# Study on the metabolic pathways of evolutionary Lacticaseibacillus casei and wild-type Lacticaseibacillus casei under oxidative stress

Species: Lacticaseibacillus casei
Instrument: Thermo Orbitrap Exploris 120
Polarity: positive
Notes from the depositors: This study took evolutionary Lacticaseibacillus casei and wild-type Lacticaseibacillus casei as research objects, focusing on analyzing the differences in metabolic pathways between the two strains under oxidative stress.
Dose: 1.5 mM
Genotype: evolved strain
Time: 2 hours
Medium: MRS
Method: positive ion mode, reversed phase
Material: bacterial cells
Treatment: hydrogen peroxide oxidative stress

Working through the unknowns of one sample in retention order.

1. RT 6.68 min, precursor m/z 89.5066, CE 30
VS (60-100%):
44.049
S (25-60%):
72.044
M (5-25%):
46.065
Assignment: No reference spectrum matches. Formula: undetermined. The spectrum may be mixed.

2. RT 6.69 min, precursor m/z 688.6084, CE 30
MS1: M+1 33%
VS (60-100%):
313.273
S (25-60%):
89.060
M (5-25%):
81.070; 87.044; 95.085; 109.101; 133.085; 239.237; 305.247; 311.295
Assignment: Tentative composition C40H82NO7+. Confidence 0.64.
Peak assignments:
- 313.273 = C19H37O3+
- 311.295 = C20H39O2+
- 305.247 = C20H33O2+
- 239.237 = C16H31O+
- 109.101 = C8H13+
- 95.085 = C7H11+
- 87.044 = C4H7O2+
- 81.070 = C6H9+
Structure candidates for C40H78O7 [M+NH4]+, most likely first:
- 0.09 CCCCCCCCCCCCCCCC(=O)OCC(COCCOCCOC)OC(=O)CCCCCCCCCCCCCCC
- 0.04 CCCCCCCCCCCCCCCCCC(=O)OCC(O)COCC(O)COC(=O)CCCCCCCCCCCCCCC (in silico)
- 0.04 CCCCCCCCCCCCCCCCCC(=O)OCC(CO)OC(CO)COC(=O)CCCCCCCCCCCCCCC
- 0.83 something else

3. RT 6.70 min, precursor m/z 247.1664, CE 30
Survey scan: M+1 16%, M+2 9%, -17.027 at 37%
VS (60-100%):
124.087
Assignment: Tentative composition C12H19N6+. Confidence 0.74.
Peak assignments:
- 124.087 = C6H10N3+

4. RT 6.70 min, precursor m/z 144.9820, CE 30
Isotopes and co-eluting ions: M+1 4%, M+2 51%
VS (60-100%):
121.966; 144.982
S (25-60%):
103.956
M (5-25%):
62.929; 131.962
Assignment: Reads as inorganic or metal-containing ion. Confidence 0.80.

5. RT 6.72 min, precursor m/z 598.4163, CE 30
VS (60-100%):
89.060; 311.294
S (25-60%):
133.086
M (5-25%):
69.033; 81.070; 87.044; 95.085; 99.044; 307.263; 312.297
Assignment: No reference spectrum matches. Ranked ion formulas (unconfirmed): C29H60NO11+ 0.69. If right, neutral C29H56O11, [M+NH4]+. If C29H60NO11+: assigned ions: 311.294 C20H39O2+, 307.263 C20H35O2+, 133.086 C6H13O3+, 99.044 C5H7O2+, 95.085 C7H11+, 89.060 C4H9O2+, 87.044 C4H7O2+, 81.070 C6H9+, 69.033 C4H5O+. The spectrum may be mixed.

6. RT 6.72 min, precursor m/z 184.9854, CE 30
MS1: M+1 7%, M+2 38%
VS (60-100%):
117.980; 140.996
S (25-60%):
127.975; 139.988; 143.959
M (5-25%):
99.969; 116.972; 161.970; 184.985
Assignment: Reads as inorganic or metal-containing ion. Confidence 0.80.

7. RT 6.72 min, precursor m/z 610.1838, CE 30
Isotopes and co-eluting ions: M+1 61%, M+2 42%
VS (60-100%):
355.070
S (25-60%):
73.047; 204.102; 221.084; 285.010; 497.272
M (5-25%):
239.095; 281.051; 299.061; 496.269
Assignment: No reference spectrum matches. Formula: undetermined.

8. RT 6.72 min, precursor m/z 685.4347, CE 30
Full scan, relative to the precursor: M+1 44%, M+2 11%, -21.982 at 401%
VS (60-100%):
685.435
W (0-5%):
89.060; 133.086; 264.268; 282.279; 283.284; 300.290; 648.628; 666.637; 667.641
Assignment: The ion is C42H63NaO4P+. Another ion of the same compound would help confirm this.

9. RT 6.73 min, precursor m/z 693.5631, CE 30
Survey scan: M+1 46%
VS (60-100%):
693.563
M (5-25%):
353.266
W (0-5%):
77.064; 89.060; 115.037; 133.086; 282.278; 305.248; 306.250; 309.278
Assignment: Tentative composition C40H78NaO7+. Confidence 0.76.
Peak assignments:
- 693.563 = C40H78NaO7+ (precursor)
- 353.266 = C19H38NaO4+
- 309.278 = C20H37O2+
- 305.248 = C20H33O2+
- 115.037 = C3H8NaO3+

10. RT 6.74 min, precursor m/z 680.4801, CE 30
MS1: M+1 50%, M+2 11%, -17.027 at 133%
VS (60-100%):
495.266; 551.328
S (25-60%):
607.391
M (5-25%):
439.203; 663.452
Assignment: Tentatively Tris(2,4-di-tert-butylphenyl)phosphate, CC(C)(C)c1ccc(OP(=O)(Oc2ccc(C(C)(C)C)cc2C(C)(C)C)Oc2ccc(C(C)(C)C)cc2C(C)(C)C)c(C(C)(C)C)c1 (C42H63O4P, [M+NH4]+). Class: Organic phosphoric acids and derivatives. Confidence 0.63.
Peak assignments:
- 663.452 = C42H64O4P+
- 607.391 = C38H56O4P+
- 551.328 = C34H48O4P+
- 495.266 = C30H40O4P+
- 439.203 = C26H32O4P+
Structure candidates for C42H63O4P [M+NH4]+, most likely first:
- 0.63 Tris(2,4-di-tert-butylphenyl)phosphate, CC(C)(C)c1ccc(OP(=O)(Oc2ccc(C(C)(C)C)cc2C(C)(C)C)Oc2ccc(C(C)(C)C)cc2C(C)(C)C)c(C(C)(C)C)c1
- 0.37 something else

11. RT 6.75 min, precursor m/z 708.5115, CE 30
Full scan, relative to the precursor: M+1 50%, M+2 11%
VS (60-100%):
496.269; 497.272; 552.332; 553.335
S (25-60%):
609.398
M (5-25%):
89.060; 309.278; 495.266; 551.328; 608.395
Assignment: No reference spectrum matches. Formula: undetermined. By mass alone: 89.060 C4H9O2+. Commonly read as 89.060 (polyethylene glycol unit), though other structures fit.

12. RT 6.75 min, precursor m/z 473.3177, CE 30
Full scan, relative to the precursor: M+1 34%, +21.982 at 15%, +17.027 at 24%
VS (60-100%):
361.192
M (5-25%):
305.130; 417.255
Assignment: Tentative composition C29H46O3P+. Class: Benzene and substituted derivatives. Confidence 0.72.
Peak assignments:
- 417.255 = C25H38O3P+
- 361.192 = C21H30O3P+
- 305.130 = C17H22O3P+
Structure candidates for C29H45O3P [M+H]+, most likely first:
- 0.30 CC(C)(C)c1ccc(OP(C)(=O)Oc2ccc(C(C)(C)C)cc2C(C)(C)C)c(C(C)(C)C)c1
- 0.11 bis(2,4-ditert-butylphenyl) methyl phosphite, COP(Oc1ccc(C(C)(C)C)cc1C(C)(C)C)Oc1ccc(C(C)(C)C)cc1C(C)(C)C
- 0.04 Cc1cc(C(C)(C)C)c(OP(O)Oc2ccc(C(C)(C)C)cc2C(C)(C)C)c(C(C)(C)C)c1
- 0.03 Cc1cc(C(C)(C)C)cc(C(C)(C)C)c1OP(O)Oc1ccc(C(C)(C)C)cc1C(C)(C)C
- 0.52 something else

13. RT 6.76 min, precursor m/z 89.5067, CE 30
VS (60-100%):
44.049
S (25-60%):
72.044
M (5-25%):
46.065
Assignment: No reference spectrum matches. Formula: undetermined. The spectrum may be mixed.

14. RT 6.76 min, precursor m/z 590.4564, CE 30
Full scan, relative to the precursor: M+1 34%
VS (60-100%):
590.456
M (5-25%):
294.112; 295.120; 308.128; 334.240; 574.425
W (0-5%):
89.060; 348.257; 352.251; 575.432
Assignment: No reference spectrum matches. Formula: undetermined. By mass alone: 89.060 C4H9O2+. Commonly read as 89.060 (polyethylene glycol unit), though other structures fit.

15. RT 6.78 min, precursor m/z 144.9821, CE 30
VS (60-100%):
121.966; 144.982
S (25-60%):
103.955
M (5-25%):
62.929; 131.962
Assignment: Reads as inorganic or metal-containing ion. Confidence 0.80.

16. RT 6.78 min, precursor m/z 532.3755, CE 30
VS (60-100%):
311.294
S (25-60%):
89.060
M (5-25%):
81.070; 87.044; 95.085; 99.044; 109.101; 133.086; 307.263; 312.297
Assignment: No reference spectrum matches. Ranked ion formulas (unconfirmed): C28H55NO6P+ 0.55. If C28H55NO6P+: assigned ions: 311.294 C20H39O2+, 307.263 C20H35O2+, 109.101 C8H13+, 99.044 C5H7O2+, 95.085 C7H11+, 87.044 C4H7O2+, 81.070 C6H9+. The spectrum may be mixed.

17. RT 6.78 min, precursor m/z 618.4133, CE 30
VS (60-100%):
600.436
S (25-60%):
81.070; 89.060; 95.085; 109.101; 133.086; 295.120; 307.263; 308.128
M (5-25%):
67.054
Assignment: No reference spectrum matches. Formula: undetermined. By mass alone: 133.086 C6H13O3+, 109.101 C8H13+, 95.085 C7H11+, 89.060 C4H9O2+, 81.070 C6H9+, 67.054 C5H7+. Commonly read as 133.086 (polyethylene glycol unit), 89.060 (polyethylene glycol unit), though other structures fit. The spectrum may be mixed.

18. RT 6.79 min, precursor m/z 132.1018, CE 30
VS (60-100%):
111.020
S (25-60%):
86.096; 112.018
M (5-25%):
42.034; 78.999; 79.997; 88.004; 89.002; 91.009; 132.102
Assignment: The ion is C6H14NO2+. May be an in-source fragment. Some main peaks are unassigned, so the spectrum may be mixed. The spectrum may be mixed.

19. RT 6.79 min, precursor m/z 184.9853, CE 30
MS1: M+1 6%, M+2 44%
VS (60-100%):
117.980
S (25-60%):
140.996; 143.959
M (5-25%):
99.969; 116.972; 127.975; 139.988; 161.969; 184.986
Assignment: Reads as inorganic or metal-containing ion. Confidence 0.80.

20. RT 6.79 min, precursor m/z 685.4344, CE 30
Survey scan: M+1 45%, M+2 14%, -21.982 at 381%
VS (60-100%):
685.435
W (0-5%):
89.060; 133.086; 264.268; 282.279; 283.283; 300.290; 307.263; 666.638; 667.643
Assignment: The ion is C42H63NaO4P+. Another ion of the same compound would help confirm this.

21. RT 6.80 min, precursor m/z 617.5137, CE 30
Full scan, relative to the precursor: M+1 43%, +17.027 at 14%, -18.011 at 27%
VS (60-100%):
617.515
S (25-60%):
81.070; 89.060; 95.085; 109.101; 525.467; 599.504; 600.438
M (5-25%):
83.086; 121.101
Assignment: Tentative composition C39H69O5+. Confidence 0.70.
Peak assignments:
- 617.515 = C39H69O5+ (precursor)
- 599.504 = C39H67O4+
- 525.467 = C36H61O2+
- 121.101 = C9H13+
- 109.101 = C8H13+
- 95.085 = C7H11+
- 83.086 = C6H11+
- 81.070 = C6H9+

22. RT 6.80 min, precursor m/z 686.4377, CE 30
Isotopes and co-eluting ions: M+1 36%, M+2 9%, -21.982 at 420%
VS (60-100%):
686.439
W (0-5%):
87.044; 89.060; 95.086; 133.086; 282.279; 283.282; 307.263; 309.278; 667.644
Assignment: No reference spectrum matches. Formula: undetermined. By mass alone: 133.086 C6H13O3+, 95.086 C7H11+, 89.060 C4H9O2+, 87.044 C4H7O2+. Commonly read as 133.086 (polyethylene glycol unit), 89.060 (polyethylene glycol unit), though other structures fit.

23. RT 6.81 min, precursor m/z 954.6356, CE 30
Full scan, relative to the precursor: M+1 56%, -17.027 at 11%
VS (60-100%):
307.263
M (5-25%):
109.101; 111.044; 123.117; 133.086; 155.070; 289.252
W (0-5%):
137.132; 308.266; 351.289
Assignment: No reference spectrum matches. Formula: undetermined. By mass alone: 155.070 C8H11O3+, 133.086 C6H13O3+, 123.117 C9H15+, 111.044 C6H7O2+, 109.101 C8H13+. Commonly read as 133.086 (polyethylene glycol unit), though other structures fit.

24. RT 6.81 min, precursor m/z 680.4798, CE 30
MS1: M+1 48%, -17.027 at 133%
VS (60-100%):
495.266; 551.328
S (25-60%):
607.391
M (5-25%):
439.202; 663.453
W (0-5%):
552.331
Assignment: Tentatively Tris(2,4-di-tert-butylphenyl)phosphate, CC(C)(C)c1ccc(OP(=O)(Oc2ccc(C(C)(C)C)cc2C(C)(C)C)Oc2ccc(C(C)(C)C)cc2C(C)(C)C)c(C(C)(C)C)c1 (C42H63O4P, [M+NH4]+). Confidence 0.63.
Peak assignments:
- 663.453 = C42H64O4P+
- 607.391 = C38H56O4P+
- 551.328 = C34H48O4P+
- 495.266 = C30H40O4P+
- 439.202 = C26H32O4P+
Structure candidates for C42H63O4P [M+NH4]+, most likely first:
- 0.63 Tris(2,4-di-tert-butylphenyl)phosphate, CC(C)(C)c1ccc(OP(=O)(Oc2ccc(C(C)(C)C)cc2C(C)(C)C)Oc2ccc(C(C)(C)C)cc2C(C)(C)C)c(C(C)(C)C)c1
- 0.37 something else

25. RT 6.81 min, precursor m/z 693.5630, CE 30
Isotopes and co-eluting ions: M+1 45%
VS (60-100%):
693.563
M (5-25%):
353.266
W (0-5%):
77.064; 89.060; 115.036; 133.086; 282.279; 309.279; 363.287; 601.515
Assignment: Tentative composition C40H78NaO7+. Confidence 0.76.
Peak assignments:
- 693.563 = C40H78NaO7+ (precursor)
- 601.515 = C37H70NaO4+
- 363.287 = C21H40NaO3+
- 353.266 = C19H38NaO4+
- 309.279 = C20H37O2+
- 115.036 = C3H8NaO3+

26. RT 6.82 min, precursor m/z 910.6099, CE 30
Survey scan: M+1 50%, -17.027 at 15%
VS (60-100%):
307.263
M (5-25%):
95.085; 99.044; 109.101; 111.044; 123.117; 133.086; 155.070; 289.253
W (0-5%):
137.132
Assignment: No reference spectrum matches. Formula: undetermined. By mass alone: 155.070 C8H11O3+, 133.086 C6H13O3+, 123.117 C9H15+, 111.044 C6H7O2+, 109.101 C8H13+, 99.044 C5H7O2+, 95.085 C7H11+. Commonly read as 133.086 (polyethylene glycol unit), though other structures fit.

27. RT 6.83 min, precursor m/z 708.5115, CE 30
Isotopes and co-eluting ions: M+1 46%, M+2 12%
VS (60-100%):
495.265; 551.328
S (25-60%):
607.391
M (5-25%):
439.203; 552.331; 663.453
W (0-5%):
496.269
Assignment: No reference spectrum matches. Ranked ion formulas (unconfirmed): C44H71NO4P+ 0.36.

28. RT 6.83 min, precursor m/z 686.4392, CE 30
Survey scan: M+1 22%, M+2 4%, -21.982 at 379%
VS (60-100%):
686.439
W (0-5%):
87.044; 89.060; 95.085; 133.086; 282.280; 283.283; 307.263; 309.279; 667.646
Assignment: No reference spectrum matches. Formula: undetermined. By mass alone: 133.086 C6H13O3+, 95.085 C7H11+, 89.060 C4H9O2+, 87.044 C4H7O2+. Commonly read as 133.086 (polyethylene glycol unit), 89.060 (polyethylene glycol unit), though other structures fit.

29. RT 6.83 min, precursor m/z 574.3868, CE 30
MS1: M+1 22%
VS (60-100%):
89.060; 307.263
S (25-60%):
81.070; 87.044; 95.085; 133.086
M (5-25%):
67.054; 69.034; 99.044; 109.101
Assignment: Reads as multiply charged ion. Another ion of the same compound would help confirm this. Confidence 0.90.

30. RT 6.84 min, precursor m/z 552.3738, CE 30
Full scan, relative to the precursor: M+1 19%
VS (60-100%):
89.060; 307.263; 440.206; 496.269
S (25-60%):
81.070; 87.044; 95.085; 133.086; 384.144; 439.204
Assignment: Reads as multiply charged ion. Another ion of the same compound would help confirm this. Confidence 0.90.
